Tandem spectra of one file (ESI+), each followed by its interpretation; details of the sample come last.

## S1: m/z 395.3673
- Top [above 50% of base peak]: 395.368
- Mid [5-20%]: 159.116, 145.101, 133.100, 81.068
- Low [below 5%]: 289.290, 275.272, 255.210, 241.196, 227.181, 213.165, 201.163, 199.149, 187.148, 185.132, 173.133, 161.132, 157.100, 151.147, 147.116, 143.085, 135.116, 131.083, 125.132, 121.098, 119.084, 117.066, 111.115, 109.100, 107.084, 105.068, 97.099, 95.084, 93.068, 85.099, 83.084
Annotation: Ion formula probably C29H47+. Likely class: Steroids and steroid derivatives. (p = 0.88). Eluted at 495 s.
Annotated peaks: m/z 125.132 C9H17+; m/z 133.100 C10H13+; m/z 143.085 C11H11+; m/z 145.101 C11H13+; m/z 147.116 C11H15+; m/z 151.147 C11H19+; m/z 157.100 C12H13+; m/z 159.116 C12H15+; m/z 161.132 C12H17+; m/z 173.133 C13H17+; m/z 185.132 C14H17+; m/z 187.148 C14H19+; m/z 199.149 C15H19+; m/z 201.163 C15H21+; m/z 241.196 C18H25+; m/z 255.210 C19H27+; m/z 275.272 C20H35+; m/z 395.368 C29H47+ (precursor)
Possible structures (probability): Ikshusterol, CCC(CCC(C)C1CCC2C3C(O)C=C4CC(O)CCC4(C)C3CCC12C)C(C)C as [M+H-2H2O]+ (19%); Stigmast-4-ene-3,6-diol, CCC(CCC(C)C1CCC2C3CC(O)C4=CC(O)CCC4(C)C3CCC12C)C(C)C as [M+H-2H2O]+ (4%); CCC(CCC(C)C1CCC2C3C=CC4=CC=CCC4(C)C3CCC12C)C(C)C as [M+H]+ (4%); not listed (73%)

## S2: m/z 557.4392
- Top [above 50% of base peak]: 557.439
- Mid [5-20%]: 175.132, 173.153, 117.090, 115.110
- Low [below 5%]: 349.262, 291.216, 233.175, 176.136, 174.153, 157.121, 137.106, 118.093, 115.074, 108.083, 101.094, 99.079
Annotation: The ion is C30H62NaO7+. Another ion of the same compound would help confirm this. Eluted at 499 s.

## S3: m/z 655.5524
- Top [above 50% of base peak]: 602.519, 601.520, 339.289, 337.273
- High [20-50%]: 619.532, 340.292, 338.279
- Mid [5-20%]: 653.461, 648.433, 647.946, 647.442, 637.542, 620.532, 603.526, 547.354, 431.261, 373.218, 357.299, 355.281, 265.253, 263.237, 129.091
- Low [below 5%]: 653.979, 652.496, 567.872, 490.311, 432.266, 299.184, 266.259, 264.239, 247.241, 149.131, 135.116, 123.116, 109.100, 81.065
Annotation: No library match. No formula scored well. Precursor loses 2 H2O to 619.532, 3 H2O to 601.520. Small ions: 129.091 C7H13O2+. Eluted at 501 s.

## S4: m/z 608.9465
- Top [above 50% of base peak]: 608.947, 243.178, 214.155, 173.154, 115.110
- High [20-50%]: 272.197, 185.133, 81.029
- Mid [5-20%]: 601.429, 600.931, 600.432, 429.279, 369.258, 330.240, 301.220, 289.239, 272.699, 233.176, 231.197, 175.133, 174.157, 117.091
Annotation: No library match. No formula scored well. Small ions: 173.154 C10H21O2+, 117.091 C6H13O2+. Eluted at 504 s.

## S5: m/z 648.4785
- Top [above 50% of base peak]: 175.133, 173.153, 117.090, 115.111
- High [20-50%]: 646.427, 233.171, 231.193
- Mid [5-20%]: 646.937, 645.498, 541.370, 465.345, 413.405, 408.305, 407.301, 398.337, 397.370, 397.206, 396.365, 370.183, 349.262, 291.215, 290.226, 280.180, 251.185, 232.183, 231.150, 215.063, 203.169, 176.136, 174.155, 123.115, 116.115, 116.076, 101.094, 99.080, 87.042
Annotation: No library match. No formula scored well. Small ions: 173.153 C10H21O2+, 99.080 C6H11O+. Eluted at 513 s.

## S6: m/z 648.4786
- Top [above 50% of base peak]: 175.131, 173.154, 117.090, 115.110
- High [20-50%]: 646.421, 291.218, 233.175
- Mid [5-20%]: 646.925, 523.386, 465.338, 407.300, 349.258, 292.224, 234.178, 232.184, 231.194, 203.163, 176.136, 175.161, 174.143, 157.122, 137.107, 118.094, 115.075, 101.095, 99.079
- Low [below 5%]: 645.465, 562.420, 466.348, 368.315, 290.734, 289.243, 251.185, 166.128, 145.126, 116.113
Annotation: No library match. No formula scored well. Small ions: 173.154 C10H21O2+, 137.107 C8H13N2+, 115.075 C6H11O2+. Eluted at 514 s.

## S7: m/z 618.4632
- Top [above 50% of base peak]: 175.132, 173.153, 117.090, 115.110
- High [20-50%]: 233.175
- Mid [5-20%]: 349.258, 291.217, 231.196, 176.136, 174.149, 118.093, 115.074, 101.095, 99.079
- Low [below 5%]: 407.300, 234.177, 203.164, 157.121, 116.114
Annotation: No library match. No formula scored well. Small ions: 174.149 C9H20NO2+, 173.153 C10H21O2+. Eluted at 515 s.

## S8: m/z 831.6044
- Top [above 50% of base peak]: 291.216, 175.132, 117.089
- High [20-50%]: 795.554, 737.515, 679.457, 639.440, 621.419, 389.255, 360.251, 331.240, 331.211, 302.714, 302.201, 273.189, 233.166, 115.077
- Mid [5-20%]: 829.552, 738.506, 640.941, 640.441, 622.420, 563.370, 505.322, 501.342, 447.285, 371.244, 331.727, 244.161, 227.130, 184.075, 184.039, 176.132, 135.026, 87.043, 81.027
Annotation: Ion formula probably C42H87O15+. This spectrum alone may not be enough to confirm it. Much of the strong signal is not assigned to this ion. Eluted at 518 s.

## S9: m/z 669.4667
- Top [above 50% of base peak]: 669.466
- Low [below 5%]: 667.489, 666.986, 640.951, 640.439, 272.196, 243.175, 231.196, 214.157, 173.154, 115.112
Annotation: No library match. No formula scored well. Small ions: 173.154 C10H21O2+, 115.112 C7H15O+. Eluted at 520 s.

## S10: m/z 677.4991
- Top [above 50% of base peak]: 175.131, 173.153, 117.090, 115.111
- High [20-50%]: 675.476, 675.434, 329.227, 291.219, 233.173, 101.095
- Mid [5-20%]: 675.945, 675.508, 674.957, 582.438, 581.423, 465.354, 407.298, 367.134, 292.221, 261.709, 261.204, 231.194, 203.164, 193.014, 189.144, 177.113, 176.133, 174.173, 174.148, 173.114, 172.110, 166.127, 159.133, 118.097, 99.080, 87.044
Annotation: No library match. No formula scored well. Small ions: 173.153 C10H21O2+, 118.097 C4H12N3O+, 99.080 C6H11O+, 87.044 C4H7O2+. Eluted at 523 s.

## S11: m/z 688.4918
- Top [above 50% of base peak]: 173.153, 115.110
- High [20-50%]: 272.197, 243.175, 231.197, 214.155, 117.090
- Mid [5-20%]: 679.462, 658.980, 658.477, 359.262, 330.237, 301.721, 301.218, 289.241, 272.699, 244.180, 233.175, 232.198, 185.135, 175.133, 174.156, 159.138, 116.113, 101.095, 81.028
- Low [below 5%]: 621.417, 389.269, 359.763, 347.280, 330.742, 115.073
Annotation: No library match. No formula scored well. Small ions: 173.153 C10H21O2+, 159.138 C9H19O2+. Eluted at 526 s.

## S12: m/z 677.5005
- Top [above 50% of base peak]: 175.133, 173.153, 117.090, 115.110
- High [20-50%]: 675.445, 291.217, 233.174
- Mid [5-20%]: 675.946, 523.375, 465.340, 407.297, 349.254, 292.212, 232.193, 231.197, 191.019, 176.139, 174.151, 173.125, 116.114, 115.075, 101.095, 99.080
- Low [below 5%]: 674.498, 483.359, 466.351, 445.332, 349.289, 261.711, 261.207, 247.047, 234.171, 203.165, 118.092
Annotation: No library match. No formula scored well. Small ions: 115.075 C6H11O2+, 99.080 C6H11O+. Eluted at 526 s.

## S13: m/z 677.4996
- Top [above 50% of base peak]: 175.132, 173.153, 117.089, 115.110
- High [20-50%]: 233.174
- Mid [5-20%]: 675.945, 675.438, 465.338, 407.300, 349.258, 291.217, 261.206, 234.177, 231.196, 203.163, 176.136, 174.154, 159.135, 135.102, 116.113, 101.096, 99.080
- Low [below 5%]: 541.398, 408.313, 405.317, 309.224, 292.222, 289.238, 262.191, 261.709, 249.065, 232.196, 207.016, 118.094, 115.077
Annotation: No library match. No formula scored well. Small ions: 173.153 C10H21O2+, 135.102 C6H15O3+, 101.096 C6H13O+. Eluted at 527 s.

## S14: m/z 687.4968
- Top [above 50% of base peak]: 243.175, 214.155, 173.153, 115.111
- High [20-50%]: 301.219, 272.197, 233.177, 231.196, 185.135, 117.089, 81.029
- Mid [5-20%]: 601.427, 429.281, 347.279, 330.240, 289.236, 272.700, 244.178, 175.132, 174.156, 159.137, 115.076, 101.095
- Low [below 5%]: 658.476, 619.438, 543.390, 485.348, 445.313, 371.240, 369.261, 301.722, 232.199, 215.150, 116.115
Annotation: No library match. No formula scored well. Small ions: 173.153 C10H21O2+, 115.076 C6H11O2+. Eluted at 530 s.

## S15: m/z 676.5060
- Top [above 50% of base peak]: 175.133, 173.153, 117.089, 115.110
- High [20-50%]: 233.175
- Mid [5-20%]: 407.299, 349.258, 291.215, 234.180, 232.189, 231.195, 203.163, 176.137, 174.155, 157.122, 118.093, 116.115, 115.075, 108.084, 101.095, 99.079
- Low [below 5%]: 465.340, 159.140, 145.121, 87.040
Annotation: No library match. No formula scored well. Small ions: 173.153 C10H21O2+, 157.122 C9H17O2+. Eluted at 531 s.
